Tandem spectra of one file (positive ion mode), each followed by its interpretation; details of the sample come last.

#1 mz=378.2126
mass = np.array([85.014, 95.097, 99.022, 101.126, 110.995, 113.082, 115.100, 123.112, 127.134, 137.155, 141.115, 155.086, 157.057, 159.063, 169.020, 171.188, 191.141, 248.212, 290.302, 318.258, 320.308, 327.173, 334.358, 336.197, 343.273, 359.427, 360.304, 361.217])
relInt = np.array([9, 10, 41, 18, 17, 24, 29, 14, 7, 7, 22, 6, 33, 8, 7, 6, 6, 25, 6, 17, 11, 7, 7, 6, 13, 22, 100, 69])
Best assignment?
Small ions: 155.086 C12H11+, 113.082 C4H9N4+. RT = 671 s

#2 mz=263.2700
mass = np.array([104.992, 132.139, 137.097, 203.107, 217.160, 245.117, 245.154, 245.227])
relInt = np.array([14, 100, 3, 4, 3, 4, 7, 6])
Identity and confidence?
Ion formula probably C14H35N2O2+. RT = 673 s.
Peak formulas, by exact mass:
- 132.139: C7H18NO+ (C7H17NO lost)

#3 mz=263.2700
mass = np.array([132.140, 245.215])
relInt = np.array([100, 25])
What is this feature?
Ion formula probably C14H35N2O2+. A better scan would help confirm this. Much of the strong signal is not assigned to this ion. RT = 674 s

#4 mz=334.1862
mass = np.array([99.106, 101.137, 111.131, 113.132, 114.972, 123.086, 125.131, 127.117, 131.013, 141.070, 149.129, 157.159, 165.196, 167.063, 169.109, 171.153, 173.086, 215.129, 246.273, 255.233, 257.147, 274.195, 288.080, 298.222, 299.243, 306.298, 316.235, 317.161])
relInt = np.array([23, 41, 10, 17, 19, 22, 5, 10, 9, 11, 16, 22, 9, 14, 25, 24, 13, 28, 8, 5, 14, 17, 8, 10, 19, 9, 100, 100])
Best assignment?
Precursor loses NH3 to 317.161. Small ions: 157.159 C10H21O+, 149.129 C6H17N2O2+, 113.132 C8H17+. RT = 676 s

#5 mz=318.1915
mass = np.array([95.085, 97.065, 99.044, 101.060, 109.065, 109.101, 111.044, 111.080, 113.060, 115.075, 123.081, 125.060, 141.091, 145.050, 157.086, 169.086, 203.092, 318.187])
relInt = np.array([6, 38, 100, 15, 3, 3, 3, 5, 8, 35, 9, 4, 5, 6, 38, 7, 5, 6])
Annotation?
Ion C15H28NO6+, likely [M+NH4]+ of C15H24O6; structure open. RT = 680 s.
Chance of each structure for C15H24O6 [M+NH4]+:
- CC=COC1C(C2COC(C)(C)O2)OC2OC(C)(C)OC21: 0.11
- other: 0.89
Peak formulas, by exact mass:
- 95.085: C7H11+
- 97.065: C6H9O+
- 99.044: C5H7O2+
- 101.060: C5H9O2+
- 111.080: C7H11O+
- 113.060: C6H9O2+
- 115.075: C6H11O2+
- 123.081: C8H11O+ (C7H17NO5 lost)
- 125.060: C7H9O2+ (C8H19NO4 lost)
- 141.091: C8H13O2+ (C7H15NO4 lost)
- 145.050: C6H9O4+ (C9H19NO2 lost)
- 157.086: C8H13O3+ (C7H15NO3 lost)
- 169.086: C9H13O3+ (C6H15NO3 lost)
- 203.092: C9H15O5+ (C6H13NO lost)

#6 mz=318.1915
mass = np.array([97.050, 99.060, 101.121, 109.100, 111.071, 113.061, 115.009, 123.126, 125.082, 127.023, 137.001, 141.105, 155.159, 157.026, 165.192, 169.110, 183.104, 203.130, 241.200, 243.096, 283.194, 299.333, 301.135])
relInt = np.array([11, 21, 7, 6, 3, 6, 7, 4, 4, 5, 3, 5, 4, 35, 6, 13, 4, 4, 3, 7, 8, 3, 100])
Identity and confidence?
Composition C15H28NO6+; not identified further. A better scan would help confirm this. Much of the strong signal is not assigned to this ion. RT = 681 s

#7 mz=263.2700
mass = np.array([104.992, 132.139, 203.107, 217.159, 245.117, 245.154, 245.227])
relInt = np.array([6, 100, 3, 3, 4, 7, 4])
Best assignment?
Ion formula probably C14H35N2O2+. RT = 682 s.
Peak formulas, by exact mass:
- 132.139: C7H18NO+ (C7H17NO lost)

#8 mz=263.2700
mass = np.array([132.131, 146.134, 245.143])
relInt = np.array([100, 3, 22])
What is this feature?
Ion formula probably C14H35N2O2+. A better scan would help confirm this. Much of the strong signal is not assigned to this ion. RT = 683 s

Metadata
Sample origin: Homo sapiens
Instrument: LTQ Velos ETD
Study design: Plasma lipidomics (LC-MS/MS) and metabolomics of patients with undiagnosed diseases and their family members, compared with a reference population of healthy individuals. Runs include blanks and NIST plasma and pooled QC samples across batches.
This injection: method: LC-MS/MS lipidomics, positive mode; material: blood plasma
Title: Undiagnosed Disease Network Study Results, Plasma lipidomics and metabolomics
